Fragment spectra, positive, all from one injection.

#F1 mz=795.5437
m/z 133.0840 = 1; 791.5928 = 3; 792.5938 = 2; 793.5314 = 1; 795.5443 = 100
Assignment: Best ion formula, uncertain: C39H80NaO14+. This ion alone may not settle the call. RT 388 s.

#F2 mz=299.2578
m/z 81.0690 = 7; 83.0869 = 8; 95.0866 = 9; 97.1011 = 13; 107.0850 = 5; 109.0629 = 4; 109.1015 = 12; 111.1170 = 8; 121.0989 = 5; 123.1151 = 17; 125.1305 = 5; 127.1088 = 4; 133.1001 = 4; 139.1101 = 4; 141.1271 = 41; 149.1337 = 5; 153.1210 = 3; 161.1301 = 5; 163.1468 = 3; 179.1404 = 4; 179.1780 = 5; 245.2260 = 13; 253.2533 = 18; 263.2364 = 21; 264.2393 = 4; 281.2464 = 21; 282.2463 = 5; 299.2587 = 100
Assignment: Likely formula C18H34O3 ([M+H]+, ion C18H35O3+). Confidence 0.86. RT 393 s.
Possible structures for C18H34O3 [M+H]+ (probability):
- 10-Oxooctadecanoic acid, CCCCCCCCC(=O)CCCCCCCCC(=O)O, p=0.26
- FA 18:1+1O, CCCCCCCCC1OC1CCCCCCCC(=O)O, p=0.05
- none of these, p=0.69
Fragment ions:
- m/z 299.2587 C18H35O3+ (precursor)
- m/z 281.2464 C18H33O2+ (loss of H2O)
- m/z 263.2364 C18H31O+ (loss of 2 H2O)
- m/z 245.2260 C18H29+ (loss of 3 H2O)
- m/z 141.1271 C9H17O+ (loss of C9H18O2)
- m/z 133.1001 C10H13+ (loss of C8H22O3)
- m/z 111.1170 C8H15+ (loss of C10H20O3)
- m/z 109.1015 C8H13+ (loss of C10H22O3)
- m/z 107.0850 C8H11+ (loss of C10H24O3)
- m/z 97.1011 C7H13+
- m/z 81.0690 C6H9+

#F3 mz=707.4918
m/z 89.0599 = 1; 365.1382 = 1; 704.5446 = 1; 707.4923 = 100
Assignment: Best ion formula, uncertain: C35H72NaO12+. This ion alone may not settle the call. RT 390 s.

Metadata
Source: Homo sapiens
Mass spectrometer: maXis
Preparation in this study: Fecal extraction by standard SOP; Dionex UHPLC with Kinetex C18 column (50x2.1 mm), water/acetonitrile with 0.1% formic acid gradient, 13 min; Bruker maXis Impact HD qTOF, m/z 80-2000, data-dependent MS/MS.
Material: feces
Study: Danone fermentation study
Tags: fecal, fermentation, fermented foods
